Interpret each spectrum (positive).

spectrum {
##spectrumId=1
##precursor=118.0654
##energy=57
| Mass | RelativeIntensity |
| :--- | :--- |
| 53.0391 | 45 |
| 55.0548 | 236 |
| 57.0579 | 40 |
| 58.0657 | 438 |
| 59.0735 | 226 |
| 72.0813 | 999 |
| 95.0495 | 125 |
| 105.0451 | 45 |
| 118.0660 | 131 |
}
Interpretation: Ion formula C8H8N+; adduct and structure open. The spectrum may be mixed. RT = 3.2 min

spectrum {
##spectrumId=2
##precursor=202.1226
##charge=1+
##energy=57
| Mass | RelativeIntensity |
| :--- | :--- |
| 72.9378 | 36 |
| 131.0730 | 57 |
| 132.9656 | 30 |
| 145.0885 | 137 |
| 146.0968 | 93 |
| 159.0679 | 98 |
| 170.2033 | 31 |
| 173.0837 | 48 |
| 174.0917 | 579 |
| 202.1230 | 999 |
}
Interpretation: Tentatively 6-ethoxy-2,4-dimethylquinoline, CCOc1ccc2nc(C)cc(C)c2c1 (C13H15NO, [M+H]+). (p = 0.67). RT = 3.5 min.
Ranked candidates for C13H15NO [M+H]+: 67% 6-ethoxy-2,4-dimethylquinoline, CCOc1ccc2nc(C)cc(C)c2c1; 33% not listed
Annotated peaks: 202.1230 C13H16NO+ (precursor); 174.0917 C11H12NO+ (C2H4 lost); 159.0679 C10H9NO+•; 146.0968 C10H12N+ (C3H4O lost); 145.0885 C10H11N+•

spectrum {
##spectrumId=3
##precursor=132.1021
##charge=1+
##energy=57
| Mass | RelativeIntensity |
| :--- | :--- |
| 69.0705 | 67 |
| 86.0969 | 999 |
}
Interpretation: Tentatively Isoleucine, CCC(C)C(N)C(=O)O or a related isomer (C6H13NO2, [M+H]+). (p = 0.53). RT = 3.4 min.
Ranked candidates for C6H13NO2 [M+H]+: 53% Isoleucine, CCC(C)C(N)C(=O)O; 9% Leucine, CC(C)CC(N)C(=O)O; 3% Norleucine, CCCCC(N)C(=O)O; 35% not listed
Annotated peaks: 86.0969 C5H12N+ (CH2O2 lost); 69.0705 C5H9+ (CH5NO2 lost)

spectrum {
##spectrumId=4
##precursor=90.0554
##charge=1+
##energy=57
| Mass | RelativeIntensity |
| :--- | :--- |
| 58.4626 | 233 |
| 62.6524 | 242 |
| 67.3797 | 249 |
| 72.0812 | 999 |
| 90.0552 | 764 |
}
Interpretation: Ion formula C3H8NO2+; adduct and structure open. A better scan would help confirm this. Much of the strong signal is not assigned to this ion. RT = 3.5 min

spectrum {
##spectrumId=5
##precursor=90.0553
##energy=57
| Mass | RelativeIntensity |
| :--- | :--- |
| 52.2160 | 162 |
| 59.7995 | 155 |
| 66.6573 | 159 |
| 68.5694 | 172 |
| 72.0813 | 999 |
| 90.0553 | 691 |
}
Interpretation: Ion formula C3H8NO2+; adduct and structure open. A better scan would help confirm this. Much of the strong signal is not assigned to this ion. RT = 3.4 min

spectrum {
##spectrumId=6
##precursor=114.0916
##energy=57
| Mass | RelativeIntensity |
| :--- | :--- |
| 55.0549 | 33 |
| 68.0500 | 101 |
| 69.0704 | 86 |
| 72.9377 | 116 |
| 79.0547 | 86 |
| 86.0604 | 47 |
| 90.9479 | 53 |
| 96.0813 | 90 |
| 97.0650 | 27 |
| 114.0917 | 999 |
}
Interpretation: Tentatively Caprolactam, OC1=NCCCCC1 (C6H11NO, [M+H]+). (p = 0.66). RT = 3.5 min.
Ranked candidates: 66% Caprolactam, OC1=NCCCCC1 as [M+H]+; 4% Aminocaproic acid, NCCCCCC(=O)O as [M+H-H2O]+; 30% not listed
Annotated peaks: 114.0917 C6H12NO+ (precursor); 97.0650 C6H9O+ (NH3 lost); 96.0813 C6H10N+ (H2O lost); 86.0604 C4H8NO+ (C2H4 lost); 79.0547 C6H7+ (H2O + NH3 lost); 69.0704 C5H9+ (CH3NO lost); 68.0500 C4H6N+ (C2H6O lost); 55.0549 C4H7+ (C2H5NO lost)

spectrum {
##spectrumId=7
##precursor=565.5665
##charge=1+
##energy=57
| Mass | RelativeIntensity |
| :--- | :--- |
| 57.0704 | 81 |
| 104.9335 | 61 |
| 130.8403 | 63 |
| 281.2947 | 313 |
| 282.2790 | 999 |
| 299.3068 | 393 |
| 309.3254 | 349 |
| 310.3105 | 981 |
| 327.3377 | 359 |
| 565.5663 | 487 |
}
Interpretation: [M+H]+ of C36H72N2O2; probably N-[2-(hexadecanoylamino)ethyl]octadecanamide, CCCCCCCCCCCCCCCCCC(=O)NCCNC(=O)CCCCCCCCCCCCCCC or a near isomer. Class: Fatty Acyls. (p = 0.73). RT = 3.7 min.
Ranked candidates for C36H72N2O2 [M+H]+: 73% N-[2-(hexadecanoylamino)ethyl]octadecanamide, CCCCCCCCCCCCCCCCCC(=O)NCCNC(=O)CCCCCCCCCCCCCCC; 27% not listed
Annotated peaks: 565.5663 C36H73N2O2+ (precursor); 327.3377 C20H43N2O+; 310.3105 C20H40NO+; 299.3068 C18H39N2O+; 282.2790 C18H36NO+; 57.0704 C4H9+

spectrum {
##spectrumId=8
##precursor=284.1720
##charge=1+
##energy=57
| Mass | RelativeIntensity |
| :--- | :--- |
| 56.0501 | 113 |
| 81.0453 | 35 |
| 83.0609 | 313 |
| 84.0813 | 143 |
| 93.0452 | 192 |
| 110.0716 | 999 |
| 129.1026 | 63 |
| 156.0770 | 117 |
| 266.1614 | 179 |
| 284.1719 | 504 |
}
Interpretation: Tentatively Histidinyl-Lysine, NCCCCC(NC(=O)C(N)Cc1c[nH]cn1)C(=O)O or a related isomer (C12H21N5O3, [M+H]+). Class: Carboxylic acids and derivatives. (p = 0.51). RT = 3.1 min.
Ranked candidates for C12H21N5O3 [M+H]+: 33% Histidinyl-Lysine, NCCCCC(NC(=O)C(N)Cc1c[nH]cn1)C(=O)O; 14% lysylhistidine, NCCCCC(N)C(=O)NC(Cc1cnc[nH]1)C(=O)O; 53% not listed
Annotated peaks: 284.1719 C12H22N5O3+ (precursor); 266.1614 C12H20N5O2+ (H2O lost); 156.0770 C6H10N3O2+; 129.1026 C6H13N2O+; 110.0716 C5H8N3+; 93.0452 C5H5N2+; 84.0813 C5H10N+; 83.0609 C4H7N2+; 56.0501 C3H6N+

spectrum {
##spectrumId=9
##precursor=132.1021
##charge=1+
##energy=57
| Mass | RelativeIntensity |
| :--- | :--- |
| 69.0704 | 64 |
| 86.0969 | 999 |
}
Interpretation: Tentatively Isoleucine, CCC(C)C(N)C(=O)O or a related isomer (C6H13NO2, [M+H]+). (p = 0.53). RT = 3.7 min.
Ranked candidates for C6H13NO2 [M+H]+: 53% Isoleucine, CCC(C)C(N)C(=O)O; 9% Leucine, CC(C)CC(N)C(=O)O; 3% Norleucine, CCCCC(N)C(=O)O; 35% not listed
Annotated peaks: 86.0969 C5H12N+ (CH2O2 lost); 69.0704 C5H9+ (CH5NO2 lost)

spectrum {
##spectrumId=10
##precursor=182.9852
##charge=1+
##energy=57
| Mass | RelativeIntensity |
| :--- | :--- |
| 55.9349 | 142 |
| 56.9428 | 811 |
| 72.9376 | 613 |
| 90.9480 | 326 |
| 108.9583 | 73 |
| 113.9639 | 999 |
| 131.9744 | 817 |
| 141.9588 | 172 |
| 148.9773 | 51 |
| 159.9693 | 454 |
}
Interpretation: Reads as inorganic or metal-containing ion. (p = 0.80). RT = 3.6 min

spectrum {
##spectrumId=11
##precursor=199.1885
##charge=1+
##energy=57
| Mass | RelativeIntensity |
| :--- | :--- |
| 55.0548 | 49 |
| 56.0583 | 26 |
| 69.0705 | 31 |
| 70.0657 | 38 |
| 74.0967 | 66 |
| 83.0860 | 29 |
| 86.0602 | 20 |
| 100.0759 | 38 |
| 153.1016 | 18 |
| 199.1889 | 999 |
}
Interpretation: Tentatively Azacyclotridecan-2-one, O=C1CCCCCCCCCCCN1 (C12H23NO, [M+H]+). What was isolated is the M+1 isotope of that ion. (p = 0.69). RT = 3.5 min

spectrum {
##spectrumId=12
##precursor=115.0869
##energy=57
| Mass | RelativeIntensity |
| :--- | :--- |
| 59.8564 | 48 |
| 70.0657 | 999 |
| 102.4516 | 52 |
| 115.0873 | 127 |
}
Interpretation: C5H11N2O+; most likely C5H10N2O as [M+H]+. No structure assigned. A better scan would help confirm this. (p = 0.83). RT = 3.5 min.
Ranked candidates: 33% 3-aminopiperidin-2-one, NC1CCCNC1=O as [M+H]+; 5% prolinamide, NC(=O)C1CCCN1 as [M+H]+; 5% Ornithine, NCCCC(N)C(=O)O as [M+H-H2O]+; 57% not listed
Annotated peaks: 115.0873 C5H11N2O+ (precursor); 70.0657 C4H8N+ (CH3NO lost)

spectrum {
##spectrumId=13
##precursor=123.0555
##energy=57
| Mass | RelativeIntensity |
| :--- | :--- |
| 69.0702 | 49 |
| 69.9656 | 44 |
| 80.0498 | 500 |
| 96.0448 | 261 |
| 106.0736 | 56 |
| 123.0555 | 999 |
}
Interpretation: Tentatively Isonicotinamide, NC(=O)c1ccncc1 or a related isomer (C6H6N2O, [M+H]+). (p = 0.52). RT = 3.3 min.
Ranked candidates for C6H6N2O [M+H]+: 30% Nicotinamide, NC(=O)c1cccnc1; 30% Isonicotinamide, NC(=O)c1ccncc1; 40% not listed
Annotated peaks: 123.0555 C6H7N2O+ (precursor); 96.0448 C5H6NO+ (HCN lost); 80.0498 C5H6N+ (HNCO lost)

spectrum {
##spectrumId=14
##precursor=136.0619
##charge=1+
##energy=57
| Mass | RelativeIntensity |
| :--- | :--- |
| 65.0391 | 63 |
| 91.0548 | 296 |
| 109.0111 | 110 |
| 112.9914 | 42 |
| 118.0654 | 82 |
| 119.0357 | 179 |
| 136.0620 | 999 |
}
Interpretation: Ion formula C5H6N5+; adduct and structure open. RT = 3.5 min

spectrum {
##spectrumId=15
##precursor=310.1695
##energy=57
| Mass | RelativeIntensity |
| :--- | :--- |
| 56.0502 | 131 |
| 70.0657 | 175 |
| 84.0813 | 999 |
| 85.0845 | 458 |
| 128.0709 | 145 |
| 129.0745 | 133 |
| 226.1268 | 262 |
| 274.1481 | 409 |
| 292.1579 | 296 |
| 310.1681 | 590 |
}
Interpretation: Ion formula C12H25N2O7+; adduct and structure open. What was isolated is the M+1 isotope of that ion. RT = 3.1 min

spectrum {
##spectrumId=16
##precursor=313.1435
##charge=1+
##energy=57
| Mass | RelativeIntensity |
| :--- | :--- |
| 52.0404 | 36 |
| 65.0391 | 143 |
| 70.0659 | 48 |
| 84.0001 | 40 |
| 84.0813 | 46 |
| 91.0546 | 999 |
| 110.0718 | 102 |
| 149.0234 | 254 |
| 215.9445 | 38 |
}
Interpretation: [M+H]+ of C19H20O4; probably Benzyl butyl phthalate, CCCCOC(=O)c1ccccc1C(=O)OCc1ccccc1 or a near isomer. (p = 0.83). RT = 3.2 min.
Ranked candidates for C19H20O4 [M+H]+: 83% Benzyl butyl phthalate, CCCCOC(=O)c1ccccc1C(=O)OCc1ccccc1; 17% not listed
Annotated peaks: 149.0234 C8H5O3+; 91.0546 C7H7+; 65.0391 C5H5+

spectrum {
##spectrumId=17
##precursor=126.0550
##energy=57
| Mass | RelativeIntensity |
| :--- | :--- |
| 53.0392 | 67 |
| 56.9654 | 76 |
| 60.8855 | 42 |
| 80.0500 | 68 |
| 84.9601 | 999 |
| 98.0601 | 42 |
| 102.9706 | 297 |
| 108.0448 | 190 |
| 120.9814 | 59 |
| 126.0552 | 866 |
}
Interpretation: Ion formula C6H8NO2+; adduct and structure open. Much of the strong signal is not assigned to this ion. The spectrum may be mixed. RT = 3.4 min

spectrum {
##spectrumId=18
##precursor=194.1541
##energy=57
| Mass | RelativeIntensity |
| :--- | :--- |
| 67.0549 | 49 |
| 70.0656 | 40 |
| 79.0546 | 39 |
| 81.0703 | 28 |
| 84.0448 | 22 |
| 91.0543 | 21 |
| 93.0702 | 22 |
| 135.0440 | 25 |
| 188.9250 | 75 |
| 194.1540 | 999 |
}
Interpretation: Ion formula C12H20NO+; adduct and structure open. (p = 0.99). RT = 3.5 min.
Annotated peaks: 194.1540 C12H20NO+ (precursor); 93.0702 C7H9+; 91.0543 C7H7+; 84.0448 C4H6NO+; 81.0703 C6H9+; 79.0546 C6H7+; 70.0656 C4H8N+; 67.0549 C5H7+

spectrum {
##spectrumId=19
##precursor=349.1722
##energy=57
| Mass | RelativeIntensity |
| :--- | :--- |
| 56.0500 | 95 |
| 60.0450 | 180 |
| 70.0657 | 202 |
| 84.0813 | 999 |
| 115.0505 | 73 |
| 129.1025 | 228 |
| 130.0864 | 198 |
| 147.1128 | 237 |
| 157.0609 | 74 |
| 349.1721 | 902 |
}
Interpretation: Tentatively aspartylseryllysine, NCCCCC(NC(=O)C(CO)NC(=O)C(N)CC(=O)O)C(=O)O or a related isomer (C13H24N4O7, [M+H]+). Class: Polypeptides. (p = 0.52). RT = 3.1 min.
Ranked candidates for C13H24N4O7 [M+H]+: 30% Ser-Asp-Lys, NCCCCC(NC(=O)C(CC(=O)O)NC(=O)C(N)CO)C(=O)O; 5% aspartylseryllysine, NCCCCC(NC(=O)C(CO)NC(=O)C(N)CC(=O)O)C(=O)O; 65% not listed
Annotated peaks: 349.1721 C13H25N4O7+ (precursor); 157.0609 C6H9N2O3+; 147.1128 C6H15N2O2+; 130.0864 C6H12NO2+; 129.1025 C6H13N2O+; 115.0505 C4H7N2O2+; 84.0813 C5H10N+; 70.0657 C4H8N+; 60.0450 C2H6NO+; 56.0500 C3H6N+

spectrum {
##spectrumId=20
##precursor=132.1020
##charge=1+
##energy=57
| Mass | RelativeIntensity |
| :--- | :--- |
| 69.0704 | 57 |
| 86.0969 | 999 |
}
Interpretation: Tentatively Isoleucine, CCC(C)C(N)C(=O)O or a related isomer (C6H13NO2, [M+H]+). Class: Carboxylic acids and derivatives. (p = 0.53). RT = 3.3 min.
Ranked candidates for C6H13NO2 [M+H]+: 53% Isoleucine, CCC(C)C(N)C(=O)O; 9% Leucine, CC(C)CC(N)C(=O)O; 3% Norleucine, CCCCC(N)C(=O)O; 35% not listed
Annotated peaks: 86.0969 C5H12N+ (CH2O2 lost); 69.0704 C5H9+ (CH5NO2 lost)

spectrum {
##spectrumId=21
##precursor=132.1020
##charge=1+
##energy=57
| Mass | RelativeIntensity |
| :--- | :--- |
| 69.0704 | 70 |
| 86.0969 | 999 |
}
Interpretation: Tentatively Isoleucine, CCC(C)C(N)C(=O)O or a related isomer (C6H13NO2, [M+H]+). Class: Carboxylic acids and derivatives. (p = 0.53). RT = 3.5 min.
Ranked candidates for C6H13NO2 [M+H]+: 53% Isoleucine, CCC(C)C(N)C(=O)O; 9% Leucine, CC(C)CC(N)C(=O)O; 3% Norleucine, CCCCC(N)C(=O)O; 35% not listed
Annotated peaks: 86.0969 C5H12N+ (CH2O2 lost); 69.0704 C5H9+ (CH5NO2 lost)

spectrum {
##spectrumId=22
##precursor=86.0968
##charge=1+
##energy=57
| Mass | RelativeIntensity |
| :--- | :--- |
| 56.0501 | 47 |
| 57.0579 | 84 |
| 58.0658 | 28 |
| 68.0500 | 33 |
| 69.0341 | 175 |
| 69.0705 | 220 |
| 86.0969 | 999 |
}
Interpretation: C5H12N+; most likely C5H11N as [M+H]+. No structure assigned. (p = 0.80). RT = 3.4 min.
Ranked candidates for C5H11N [M+H]+: 15% pentan-2-imine, CCCC(C)=N; 10% Piperidine, C1CCNCC1; 75% not listed
Annotated peaks: 86.0969 C5H12N+ (precursor); 69.0705 C5H9+ (NH3 lost); 58.0658 C3H8N+ (C2H4 lost); 56.0501 C3H6N+ (C2H6 lost)

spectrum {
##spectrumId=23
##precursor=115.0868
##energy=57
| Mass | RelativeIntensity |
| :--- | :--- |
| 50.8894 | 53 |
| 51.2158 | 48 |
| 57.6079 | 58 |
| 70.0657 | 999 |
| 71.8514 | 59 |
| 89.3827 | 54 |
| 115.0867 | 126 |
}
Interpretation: Ion formula C5H11N2O+; adduct and structure open. A better scan would help confirm this. (p = 0.98). RT = 3.6 min.
Ranked candidates for C5H10N2O [M+H]+: 24% prolinamide, NC(=O)C1CCCN1; 76% not listed
Annotated peaks: 115.0867 C5H11N2O+ (precursor); 70.0657 C4H8N+ (CH3NO lost)

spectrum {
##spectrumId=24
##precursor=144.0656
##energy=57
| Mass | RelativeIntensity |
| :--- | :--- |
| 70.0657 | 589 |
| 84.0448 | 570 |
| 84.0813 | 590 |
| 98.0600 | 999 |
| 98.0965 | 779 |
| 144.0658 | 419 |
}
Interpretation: C6H10NO3+; most likely C6H9NO3 as [M+H]+. No structure assigned. (p = 0.88). RT = 3.4 min.
Ranked candidates for C6H9NO3 [M+H]+: 35% O=C1CCCC(C(=O)O)N1; 3% 5-(2-hydroxyacetyl)pyrrolidin-2-one, O=C1CCC(C(=O)CO)N1; 62% not listed
Annotated peaks: 144.0658 C6H10NO3+ (precursor); 98.0600 C5H8NO+ (CH2O2 lost); 84.0448 C4H6NO+ (C2H4O2 lost); 70.0657 C4H8N+ (C2H2O3 lost)

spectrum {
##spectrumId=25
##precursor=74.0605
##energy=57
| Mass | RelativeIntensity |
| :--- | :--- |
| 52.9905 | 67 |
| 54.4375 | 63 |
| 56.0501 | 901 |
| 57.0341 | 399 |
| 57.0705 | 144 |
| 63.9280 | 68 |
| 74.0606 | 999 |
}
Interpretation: Best ion formula, uncertain: C3H8NO+. (p = 0.89) The spectrum may be mixed. RT = 3.3 min.
Ranked candidates for C3H7NO [M+H]+: 15% 2-aminoprop-2-en-1-ol, C=C(N)CO; 11% N-Methylacetamide, CNC(C)=O; 9% Propanamide, CCC(N)=O; 8% 3-aminoprop-2-en-1-ol, NC=CCO; 7% Aminoacetone, CC(=O)CN; 50% not listed
Annotated peaks: 74.0606 C3H8NO+ (precursor); 57.0341 C3H5O+ (NH3 lost); 56.0501 C3H6N+ (H2O lost)

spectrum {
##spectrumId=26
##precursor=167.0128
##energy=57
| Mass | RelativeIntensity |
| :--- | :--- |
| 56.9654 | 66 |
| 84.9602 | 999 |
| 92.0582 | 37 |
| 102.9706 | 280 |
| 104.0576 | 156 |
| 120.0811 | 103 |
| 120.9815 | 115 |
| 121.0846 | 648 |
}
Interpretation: Reads as inorganic or metal-containing ion. A better scan would help confirm this. (p = 0.78). RT = 3.3 min

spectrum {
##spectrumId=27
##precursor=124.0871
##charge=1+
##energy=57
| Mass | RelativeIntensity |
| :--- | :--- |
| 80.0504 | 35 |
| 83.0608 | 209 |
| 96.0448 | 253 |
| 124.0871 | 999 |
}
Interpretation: Ion formula C6H10N3+; adduct and structure open. RT = 3.2 min

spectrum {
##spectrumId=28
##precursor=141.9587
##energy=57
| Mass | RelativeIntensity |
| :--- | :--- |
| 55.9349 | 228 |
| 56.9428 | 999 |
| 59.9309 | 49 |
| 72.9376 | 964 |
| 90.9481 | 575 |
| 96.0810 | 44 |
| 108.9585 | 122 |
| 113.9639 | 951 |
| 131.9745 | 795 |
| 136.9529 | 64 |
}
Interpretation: Reads as inorganic or metal-containing ion. (p = 0.80). RT = 3.2 min

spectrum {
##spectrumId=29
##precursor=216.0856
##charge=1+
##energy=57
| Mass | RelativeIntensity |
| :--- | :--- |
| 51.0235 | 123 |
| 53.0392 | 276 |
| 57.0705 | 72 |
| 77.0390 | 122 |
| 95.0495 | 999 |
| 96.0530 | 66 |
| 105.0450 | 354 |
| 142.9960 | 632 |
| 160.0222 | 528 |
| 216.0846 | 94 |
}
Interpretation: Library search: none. Formula: undetermined. Mass differences fit C4H8 to 160.0222. By mass alone: 105.0450 C6H5N2+, 95.0495 C6H7O+, 77.0390 C6H5+, 57.0705 C4H9+, 53.0392 C4H5+, 51.0235 C4H3+. RT = 3.2 min

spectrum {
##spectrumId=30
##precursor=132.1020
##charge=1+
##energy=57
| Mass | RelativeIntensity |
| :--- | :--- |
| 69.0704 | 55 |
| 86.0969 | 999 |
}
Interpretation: Tentatively Isoleucine, CCC(C)C(N)C(=O)O or a related isomer (C6H13NO2, [M+H]+). (p = 0.53). RT = 3.2 min.
Ranked candidates for C6H13NO2 [M+H]+: 53% Isoleucine, CCC(C)C(N)C(=O)O; 9% Leucine, CC(C)CC(N)C(=O)O; 3% Norleucine, CCCCC(N)C(=O)O; 35% not listed
Annotated peaks: 86.0969 C5H12N+ (CH2O2 lost); 69.0704 C5H9+ (CH5NO2 lost)

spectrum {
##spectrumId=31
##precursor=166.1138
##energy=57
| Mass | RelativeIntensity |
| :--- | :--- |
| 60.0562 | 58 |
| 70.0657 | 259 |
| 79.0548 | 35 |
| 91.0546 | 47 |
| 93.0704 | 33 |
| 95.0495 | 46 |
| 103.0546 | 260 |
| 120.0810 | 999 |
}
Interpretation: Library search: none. Formula: undetermined. The spectrum may be mixed. RT = 3.1 min

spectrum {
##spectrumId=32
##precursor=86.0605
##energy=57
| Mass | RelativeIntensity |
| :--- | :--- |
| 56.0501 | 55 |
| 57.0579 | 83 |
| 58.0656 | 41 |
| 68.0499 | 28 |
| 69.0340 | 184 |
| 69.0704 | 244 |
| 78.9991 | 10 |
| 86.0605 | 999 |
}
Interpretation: C4H8NO+; most likely C4H7NO as [M+H]+. No structure assigned. (p = 0.95) The spectrum may be mixed. RT = 3.3 min.
Ranked candidates: 12% 2-Pyrrolidinone, OC1=NCCC1 as [M+H]+; 4% gamma-Aminobutyric acid, NCCCC(=O)O as [M+H-H2O]+; 84% not listed
Annotated peaks: 86.0605 C4H8NO+ (precursor); 69.0340 C4H5O+ (NH3 lost); 68.0499 C4H6N+ (H2O lost); 58.0656 C3H8N+ (CO lost); 56.0501 C3H6N+ (CH2O lost)

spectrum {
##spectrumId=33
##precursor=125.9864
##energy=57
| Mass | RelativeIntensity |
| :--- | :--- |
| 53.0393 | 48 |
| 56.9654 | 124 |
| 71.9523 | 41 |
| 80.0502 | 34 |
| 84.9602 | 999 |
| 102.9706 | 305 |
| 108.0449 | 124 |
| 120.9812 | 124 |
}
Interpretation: Likely calcium adduct ion: CaC3H4NO2+. (p = 0.65). RT = 3.3 min

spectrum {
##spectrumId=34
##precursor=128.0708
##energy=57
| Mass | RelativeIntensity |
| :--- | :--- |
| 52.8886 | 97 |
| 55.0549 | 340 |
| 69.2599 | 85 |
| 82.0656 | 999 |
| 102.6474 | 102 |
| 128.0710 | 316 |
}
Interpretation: Ion formula C6H10NO2+; adduct and structure open. (p = 1.00). RT = 3.5 min.
Ranked candidates: 31% O=C(O)C1=NCCCC1 as [M+H]+; 7% Isoguvacine, O=C(O)C1=CCNCC1 as [M+H]+; 4% O=C(O)C1CCC(O)CN1 as [M+H-H2O]+; 4% 4-Methylene-proline, C=C1CNC(C(=O)O)C1 as [M+H]+; 54% not listed
Annotated peaks: 128.0710 C6H10NO2+ (precursor); 82.0656 C5H8N+ (CH2O2 lost); 55.0549 C4H7+ (C2H3NO2 lost)

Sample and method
Mass spectrometer: Thermo Q Exactive HF hybrid Orbitrap
Medium: Brain Heart Infusion
Dose: 20 µM
Material: bacterial growth medium
Treatment: vehicle (DMSO)
Run type: medium control
This injection: sample source: bacterial growth media
Study: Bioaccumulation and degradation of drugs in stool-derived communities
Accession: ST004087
